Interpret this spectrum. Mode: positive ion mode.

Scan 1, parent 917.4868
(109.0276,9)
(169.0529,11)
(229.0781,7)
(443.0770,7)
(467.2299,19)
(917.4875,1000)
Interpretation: Ion formula probably C47H74NaO16+. A better scan would help confirm this. Eluted at 6.5 min.

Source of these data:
Source: Acinonyx jubatus
Instrument: maXis
Sample metadata: time: DAY 3; health: healthy; material: feces; treatment: diet change to new meat diet; method: C18 positive ESI maXis
Title: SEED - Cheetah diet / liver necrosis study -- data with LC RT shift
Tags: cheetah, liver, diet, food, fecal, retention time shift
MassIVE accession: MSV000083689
